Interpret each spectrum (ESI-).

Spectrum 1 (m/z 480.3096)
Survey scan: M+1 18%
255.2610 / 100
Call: Ion formula probably C23H47NO7P-. Much of the strong signal is not assigned to this ion. Retention time: 87.3 min. Energy setting: 35.

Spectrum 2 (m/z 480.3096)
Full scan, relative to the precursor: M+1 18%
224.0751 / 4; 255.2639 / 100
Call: Ion formula probably C23H47NO7P-. This scan alone may not settle the call. Much of the strong signal is not assigned to this ion. Retention time: 87.3 min. Energy setting: 35.

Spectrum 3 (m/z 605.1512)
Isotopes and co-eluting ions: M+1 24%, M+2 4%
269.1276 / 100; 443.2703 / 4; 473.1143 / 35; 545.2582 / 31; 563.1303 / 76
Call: Composition C28H29O15-; not identified further. This scan alone may not settle the call. Much of the strong signal is not assigned to this ion. Retention time: 87.6 min. Energy setting: 35.

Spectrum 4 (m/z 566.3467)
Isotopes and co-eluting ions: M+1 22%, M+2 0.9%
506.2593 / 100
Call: Ion formula probably C27H53NO9P-. This scan alone may not settle the call. Much of the strong signal is not assigned to this ion. Retention time: 87.7 min. Energy setting: 35.

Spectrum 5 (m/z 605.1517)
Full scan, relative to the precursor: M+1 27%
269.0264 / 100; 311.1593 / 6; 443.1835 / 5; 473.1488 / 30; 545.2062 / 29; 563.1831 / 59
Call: Composition C28H29O15-; not identified further. This scan alone may not settle the call. Retention time: 88.4 min. Energy setting: 35.

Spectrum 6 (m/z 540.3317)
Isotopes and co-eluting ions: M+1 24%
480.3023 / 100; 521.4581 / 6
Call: Ion formula probably C25H51NO9P-. Much of the strong signal is not assigned to this ion. Retention time: 88.5 min. Energy setting: 35.

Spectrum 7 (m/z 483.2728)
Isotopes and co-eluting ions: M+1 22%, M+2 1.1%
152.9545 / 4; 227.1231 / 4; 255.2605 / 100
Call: Ion formula probably C22H44O9P-. This scan alone may not settle the call. Much of the strong signal is not assigned to this ion. Retention time: 89.1 min. Energy setting: 35.

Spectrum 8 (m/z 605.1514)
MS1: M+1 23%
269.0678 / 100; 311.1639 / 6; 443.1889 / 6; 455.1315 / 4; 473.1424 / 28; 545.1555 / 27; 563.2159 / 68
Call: Ion formula probably C28H29O15-. This scan alone may not settle the call. Retention time: 89.9 min. Energy setting: 35.

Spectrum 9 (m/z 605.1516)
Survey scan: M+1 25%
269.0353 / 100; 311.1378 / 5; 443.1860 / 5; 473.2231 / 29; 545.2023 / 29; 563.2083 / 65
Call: Composition C28H29O15-; not identified further. This scan alone may not settle the call. Much of the strong signal is not assigned to this ion. Retention time: 91.4 min. Energy setting: 35.

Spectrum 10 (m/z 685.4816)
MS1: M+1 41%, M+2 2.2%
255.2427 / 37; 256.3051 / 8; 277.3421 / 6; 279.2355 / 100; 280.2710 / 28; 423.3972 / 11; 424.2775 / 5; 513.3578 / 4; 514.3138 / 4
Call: Ion formula probably C38H70O8P-. Retention time: 92.0 min. Energy setting: 35.

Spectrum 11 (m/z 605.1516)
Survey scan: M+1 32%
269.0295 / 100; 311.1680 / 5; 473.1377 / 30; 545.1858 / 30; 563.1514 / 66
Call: Composition C28H29O15-; not identified further. This scan alone may not settle the call. Much of the strong signal is not assigned to this ion. Retention time: 92.8 min. Energy setting: 35.

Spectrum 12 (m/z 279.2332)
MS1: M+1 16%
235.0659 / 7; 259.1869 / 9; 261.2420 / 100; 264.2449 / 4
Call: Ion formula probably C18H31O2-. May be an in-source fragment. Much of the strong signal is not assigned to this ion. Retention time: 93.6 min. Energy setting: 35.

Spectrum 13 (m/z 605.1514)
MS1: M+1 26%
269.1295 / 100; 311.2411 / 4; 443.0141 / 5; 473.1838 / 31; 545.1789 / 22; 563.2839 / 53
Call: Composition C28H29O15-; not identified further. This scan alone may not settle the call. Much of the strong signal is not assigned to this ion. Retention time: 94.2 min. Energy setting: 35.

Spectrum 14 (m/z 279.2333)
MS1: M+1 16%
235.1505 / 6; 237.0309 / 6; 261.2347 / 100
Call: Ion formula probably C18H31O2-. Much of the strong signal is not assigned to this ion. Retention time: 94.5 min. Energy setting: 35.

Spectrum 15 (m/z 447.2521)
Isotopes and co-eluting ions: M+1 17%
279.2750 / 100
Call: Ion formula probably C22H40O7P-. This scan alone may not settle the call. Much of the strong signal is not assigned to this ion. Retention time: 96.3 min. Energy setting: 35.

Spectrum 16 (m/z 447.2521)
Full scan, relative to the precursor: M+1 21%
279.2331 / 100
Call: Tentatively CCCCCC=CCC=CCCCCCCCC(=O)OCC(O)COP(=O)(O)OC or a related isomer (C22H41O7P, [M-H]-). Retention time: 96.7 min. Energy setting: 35.
Chance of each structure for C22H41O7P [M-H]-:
- CCCCCC=CCC=CCCCCCCCC(=O)OCC(O)COP(=O)(O)OC, p=34%
- CCCCCC=CCC=CCCCCCCCC(=O)OC(CO)COP(=O)(O)OC (in silico), p=6%
- none of these, p=60%
Fragment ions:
- 279.2331: C18H31O2-

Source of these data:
Listed for the study as a whole: Petroselinum crispum, blank sample
Instrument: LTQ-FT (Thermo Fisher Scientific)
Sample metadata: treatment: greenhouse grown, 34S labeled; tissue: shoot; organism: Petroselinum crispum; cultivar: Paramount
Dataset: LC-MS analysis of parsley
